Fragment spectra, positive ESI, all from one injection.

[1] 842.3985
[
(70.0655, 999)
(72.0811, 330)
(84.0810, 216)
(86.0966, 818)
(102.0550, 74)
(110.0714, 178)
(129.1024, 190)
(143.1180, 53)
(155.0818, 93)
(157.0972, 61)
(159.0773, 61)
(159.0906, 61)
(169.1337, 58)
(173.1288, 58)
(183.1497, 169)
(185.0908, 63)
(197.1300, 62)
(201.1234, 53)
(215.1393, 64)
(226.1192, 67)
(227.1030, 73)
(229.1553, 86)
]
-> Small ions: 173.1288 C8H17N2O2+, 169.1337 C9H17N2O+, 157.0972 C7H13N2O2+, 155.0818 C7H11N2O2+, 143.1180 C7H15N2O+, 110.0714 C5H8N3+, 102.0550 C4H8NO2+, 86.0966 C5H12N+, 84.0810 C5H10N+, 72.0811 C4H10N+, 70.0655 C4H8N+. Often a marker: 110.0714 (histidine immonium), 86.0966 (leucine or isoleucine immonium), 84.0810 (lysine or pipecolate immonium); isomers are possible. No confident formula. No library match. It comes off at 3.1 min.

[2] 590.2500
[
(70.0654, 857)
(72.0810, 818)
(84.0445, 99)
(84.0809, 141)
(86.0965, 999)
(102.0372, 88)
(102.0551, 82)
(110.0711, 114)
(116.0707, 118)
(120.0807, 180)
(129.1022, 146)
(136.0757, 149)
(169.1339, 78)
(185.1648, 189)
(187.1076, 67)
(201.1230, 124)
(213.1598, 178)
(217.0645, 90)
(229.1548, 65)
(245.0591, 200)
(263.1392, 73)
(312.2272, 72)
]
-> Small ions: 169.1339 C9H17N2O+, 136.0757 C8H10NO+, 120.0807 C8H10N+, 116.0707 C5H10NO2+, 110.0711 C5H8N3+, 102.0551 C4H8NO2+, 86.0965 C5H12N+, 84.0809 C5H10N+, 84.0445 C4H6NO+, 72.0810 C4H10N+, 70.0654 C4H8N+. Often a marker: 120.0807 (phenylalanine immonium), 86.0965 (leucine or isoleucine immonium), 70.0654 (proline immonium); isomers are possible. No confident formula. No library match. It comes off at 3.1 min.

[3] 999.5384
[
(70.0654, 999) "C4H8N+"
(72.0810, 247) "C4H10N+"
(84.0805, 52) "C5H10N+"
(86.0967, 343) "C5H12N+"
(110.0709, 48) "C5H8N3+"
(126.0555, 53) "C6H8NO2+"
(127.0872, 41) "C6H11N2O+"
(129.1030, 45)
(155.0820, 82) "C7H11N2O2+"
(169.1338, 151) "C9H17N2O+"
(187.1065, 38)
(195.1115, 48)
(197.1301, 53)
(212.1398, 43) "C10H18N3O2+"
(213.1230, 43) "C10H17N2O3+"
(242.1137, 62) "C10H16N3O4+"
(294.1808, 157) "C15H24N3O3+"
(305.8767, 36)
(339.1647, 39)
(443.3496, 36)
(507.8568, 36)
(613.6181, 38)
]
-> Tentative composition C54H75N6O12+. This ion alone may not settle the call. It comes off at 3.1 min.

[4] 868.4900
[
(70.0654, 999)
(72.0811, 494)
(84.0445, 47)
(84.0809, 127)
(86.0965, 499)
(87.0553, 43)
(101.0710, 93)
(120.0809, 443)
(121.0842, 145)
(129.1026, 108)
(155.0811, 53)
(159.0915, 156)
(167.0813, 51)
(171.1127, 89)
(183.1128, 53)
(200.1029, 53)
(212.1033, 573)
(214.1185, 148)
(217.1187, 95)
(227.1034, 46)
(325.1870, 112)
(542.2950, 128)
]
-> Small ions: 171.1127 C8H15N2O2+, 159.0915 C10H11N2+, 120.0809 C8H10N+, 101.0710 C4H9N2O+, 86.0965 C5H12N+, 84.0809 C5H10N+, 72.0811 C4H10N+, 70.0654 C4H8N+. Often a marker: 159.0915 (tryptophan immonium), 120.0809 (phenylalanine immonium), 86.0965 (leucine or isoleucine immonium); isomers are possible. No confident formula. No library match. It comes off at 3.1 min.

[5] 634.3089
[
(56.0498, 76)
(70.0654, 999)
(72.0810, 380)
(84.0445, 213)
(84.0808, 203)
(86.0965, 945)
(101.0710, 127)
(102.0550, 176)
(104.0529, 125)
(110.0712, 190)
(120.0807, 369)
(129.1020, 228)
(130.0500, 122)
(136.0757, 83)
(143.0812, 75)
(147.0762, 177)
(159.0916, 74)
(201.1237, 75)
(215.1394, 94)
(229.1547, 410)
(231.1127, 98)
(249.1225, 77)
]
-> Small ions: 159.0916 C10H11N2+, 147.0762 C5H11N2O3+, 143.0812 C6H11N2O2+, 136.0757 C8H10NO+, 130.0500 C5H8NO3+, 120.0807 C8H10N+, 110.0712 C5H8N3+, 102.0550 C4H8NO2+, 101.0710 C4H9N2O+, 86.0965 C5H12N+, 84.0808 C5H10N+, 84.0445 C4H6NO+, 72.0810 C4H10N+, 70.0654 C4H8N+, 56.0498 C3H6N+. Often a marker: 120.0807 (phenylalanine immonium), 110.0712 (histidine immonium), 86.0965 (leucine or isoleucine immonium); isomers are possible. Tentative formulas, best first: C33H45N3NaO8+ (96% of fragment height). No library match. It comes off at 3.0 min.

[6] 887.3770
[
(70.0654, 317) "C4H8N+"
(72.0808, 71) "C4H10N+"
(84.0809, 35)
(86.0965, 481) "C5H12N+"
(120.0808, 999) "C8H10N+"
(177.1019, 31)
(201.1235, 137) "C9H17N2O3+"
(205.0969, 33)
(207.1128, 259) "C11H15N2O2+"
(217.0972, 114) "C12H13N2O2+"
(235.1076, 194) "C12H15N2O3+"
(263.1024, 235) "C13H15N2O4+"
(320.1241, 145)
(332.1253, 83)
(350.1355, 81)
(407.1565, 35)
]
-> Tentative composition C40H55N8O15+. It comes off at 3.1 min.

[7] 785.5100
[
(69.0702, 33)
(70.0654, 661) "C4H8N+"
(72.0810, 135) "C4H10N+"
(84.0446, 63) "C4H6NO+"
(84.0809, 136) "C5H10N+"
(86.0965, 999) "C5H12N+"
(101.0712, 62) "C4H9N2O+"
(102.0548, 74) "C4H8NO2+"
(120.0808, 78) "C8H10N+"
(129.1026, 135)
(136.0756, 89) "C8H10NO+"
(143.1178, 136) "C7H15N2O+"
(147.1127, 78) "C6H15N2O2+"
(155.0812, 39)
(171.1124, 119) "C8H15N2O2+"
(197.1289, 78) "C10H17N2O2+"
(199.1804, 39)
(201.1239, 62) "C9H17N2O3+"
(215.1396, 87) "C10H19N2O3+"
(243.1340, 92) "C11H19N2O4+"
(300.1550, 60) "C13H22N3O5+"
(413.2409, 71)
]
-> Tentative composition C37H69N8O10+. It comes off at 3.1 min.

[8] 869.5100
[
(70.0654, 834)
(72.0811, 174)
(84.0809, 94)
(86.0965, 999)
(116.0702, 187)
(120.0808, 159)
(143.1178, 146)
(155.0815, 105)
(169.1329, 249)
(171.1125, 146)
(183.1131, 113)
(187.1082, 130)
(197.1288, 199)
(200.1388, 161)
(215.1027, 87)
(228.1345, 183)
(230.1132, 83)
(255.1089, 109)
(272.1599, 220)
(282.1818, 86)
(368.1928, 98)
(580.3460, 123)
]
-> Small ions: 155.0815 C7H11N2O2+, 143.1178 C7H15N2O+, 120.0808 C8H10N+, 116.0702 C5H10NO2+, 86.0965 C5H12N+, 84.0809 C5H10N+, 72.0811 C4H10N+, 70.0654 C4H8N+. Often a marker: 120.0808 (phenylalanine immonium), 86.0965 (leucine or isoleucine immonium), 70.0654 (proline immonium); isomers are possible. No confident formula. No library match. It comes off at 3.0 min.

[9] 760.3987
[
(70.0654, 165) "C4H8N+"
(72.0811, 999) "C4H10N+"
(86.0965, 720) "C5H12N+"
(115.0866, 119) "C5H11N2O+"
(143.0815, 210) "C6H11N2O2+"
(143.1180, 134) "C7H15N2O+"
(159.0918, 699) "C10H11N2+"
(183.1492, 173) "C10H19N2O+"
(197.1287, 131) "C10H17N2O2+"
(198.0871, 134) "C8H12N3O3+"
(211.1443, 280) "C11H19N2O2+"
(216.0979, 136) "C8H14N3O4+"
(226.1188, 130) "C10H16N3O3+"
(242.1499, 148) "C11H20N3O3+"
(245.0920, 461) "C13H13N2O3+"
(258.1451, 185)
(262.1185, 264) "C13H16N3O3+"
(269.1249, 181)
(329.1844, 150)
(382.2087, 127)
(400.2184, 270)
(499.2876, 139) "C22H39N6O7+"
]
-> Likely formula C35H53N9O10 ([M+H]+, ion C35H54N9O10+). Likely class: Polypeptides. It comes off at 3.1 min.

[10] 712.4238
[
(70.0654, 999) "C4H8N+"
(84.0444, 39)
(86.0965, 481) "C5H12N+"
(90.0549, 63) "C3H8NO2+"
(102.0549, 94) "C4H8NO2+"
(127.0865, 155) "C6H11N2O+"
(155.0815, 861) "C7H11N2O2+"
(187.0712, 81) "C7H11N2O4+"
(197.1283, 92) "C10H17N2O2+"
(199.1802, 91) "C11H23N2O+"
(203.1392, 97) "C9H19N2O3+"
(215.1390, 82) "C10H19N2O3+"
(225.1234, 38)
(243.1340, 81) "C11H19N2O4+"
(256.1289, 160) "C11H18N3O4+"
(284.1237, 937) "C12H18N3O5+"
(285.1272, 61)
(300.1549, 84) "C13H22N3O5+"
(369.2137, 107) "C17H29N4O5+"
(397.2083, 302)
(486.2556, 626) "C21H36N5O8+"
(487.2579, 67)
]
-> Likely formula C33H57N7O10 ([M+H]+, ion C33H58N7O10+). It comes off at 3.0 min.

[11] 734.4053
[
(70.0654, 999) "C4H8N+"
(72.0811, 241) "C4H10N+"
(84.0808, 169) "C5H10N+"
(86.0965, 845) "C5H12N+"
(87.0555, 106) "C3H7N2O+"
(102.0548, 106) "C4H8NO2+"
(104.0529, 102)
(110.0712, 356) "C5H8N3+"
(120.0805, 310) "C8H10N+"
(129.1023, 207)
(136.0756, 251) "C8H10NO+"
(166.0612, 126) "C7H8N3O2+"
(187.1081, 134) "C8H15N2O3+"
(207.1245, 96) "C10H15N4O+"
(235.1192, 582) "C11H15N4O2+"
(306.1560, 107)
(375.2370, 112)
(421.2413, 286)
(504.2792, 357)
(550.2794, 238)
(663.3677, 141) "C30H52N6NaO9+ loss of C3H5NO"
(734.4066, 756) "precursor"
]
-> Likely formula C33H57N7O10 ([M+Na]+, ion C33H57N7NaO10+). This ion alone may not settle the call. It comes off at 3.0 min.

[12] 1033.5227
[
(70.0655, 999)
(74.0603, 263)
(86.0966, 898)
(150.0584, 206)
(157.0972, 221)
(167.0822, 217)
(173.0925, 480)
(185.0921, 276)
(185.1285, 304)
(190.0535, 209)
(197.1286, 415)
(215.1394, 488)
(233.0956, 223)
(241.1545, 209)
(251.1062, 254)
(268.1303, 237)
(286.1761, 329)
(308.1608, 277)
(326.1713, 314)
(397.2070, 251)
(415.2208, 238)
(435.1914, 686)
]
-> Small ions: 173.0925 C7H13N2O3+, 157.0972 C7H13N2O2+, 86.0966 C5H12N+, 74.0603 C3H8NO+, 70.0655 C4H8N+. Often a marker: 86.0966 (leucine or isoleucine immonium), 70.0655 (proline immonium); isomers are possible. No confident formula. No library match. It comes off at 3.1 min.

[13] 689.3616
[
(70.0655, 264) "C4H8N+"
(72.0811, 465) "C4H10N+"
(86.0965, 999) "C5H12N+"
(112.1123, 70) "C7H14N+"
(130.0651, 79) "C9H8N+"
(141.1024, 78) "C7H13N2O+"
(143.1181, 615) "C7H15N2O+"
(144.0806, 105) "C10H10N+"
(145.0607, 89) "C5H9N2O3+"
(159.0918, 725) "C10H11N2+"
(171.1129, 377) "C8H15N2O2+"
(211.1805, 291) "C12H23N2O+"
(216.0984, 85)
(239.1753, 147) "C13H23N2O2+"
(245.0922, 501) "C13H13N2O3+"
(258.1450, 308)
(262.1186, 232) "C13H16N3O3+"
(297.1558, 166)
(315.1667, 145)
(329.1818, 268)
(400.2559, 207)
(428.2505, 179) "C19H34N5O6+"
]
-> Tentative composition C32H49N8O9+. It comes off at 3.1 min.

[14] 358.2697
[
(70.0654, 148) "C4H8N+"
(86.0965, 999) "C5H12N+"
(155.0815, 41) "C7H11N2O2+"
(199.1804, 340) "C11H23N2O+"
(227.1754, 103) "C12H23N2O2+"
(245.1859, 59) "C12H25N2O3+"
]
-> Likely formula C18H35N3O4 ([M+H]+, ion C18H36N3O4+). It comes off at 3.1 min.
Structure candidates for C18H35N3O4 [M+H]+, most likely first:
Leu-leu-leu, CC(C)CC(N)C(=O)NC(CC(C)C)C(=O)NC(CC(C)C)C(=O)O, p=0.15
Ile-Ile-Ile, CCC(C)C(N)C(=O)NC(C(=O)NC(C(=O)O)C(C)CC)C(C)CC, p=0.04
none of these, p=0.81

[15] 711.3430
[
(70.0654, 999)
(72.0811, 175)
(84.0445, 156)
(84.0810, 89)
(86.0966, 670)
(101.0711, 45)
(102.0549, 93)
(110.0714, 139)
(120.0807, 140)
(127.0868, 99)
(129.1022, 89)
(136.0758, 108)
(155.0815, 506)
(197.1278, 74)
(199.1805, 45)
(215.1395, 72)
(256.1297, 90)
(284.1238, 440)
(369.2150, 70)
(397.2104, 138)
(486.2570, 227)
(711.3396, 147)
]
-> Small ions: 155.0815 C7H11N2O2+, 136.0758 C8H10NO+, 127.0868 C6H11N2O+, 120.0807 C8H10N+, 110.0714 C5H8N3+, 102.0549 C4H8NO2+, 86.0966 C5H12N+, 84.0810 C5H10N+, 84.0445 C4H6NO+, 72.0811 C4H10N+, 70.0654 C4H8N+. Often a marker: 86.0966 (leucine or isoleucine immonium), 84.0445 (glutamate or glutamine fragment), 70.0654 (proline immonium); isomers are possible. No confident formula. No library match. It comes off at 3.1 min.

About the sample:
Sample origin: Mus musculus
Instrument: Q Exactive
Preparation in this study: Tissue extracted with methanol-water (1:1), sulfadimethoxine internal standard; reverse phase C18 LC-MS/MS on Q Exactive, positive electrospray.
Material: duodenum
Extract: methanol-water (1:1)
Method: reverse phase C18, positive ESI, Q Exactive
Title: ABX 3D Mouse Plates 1-16
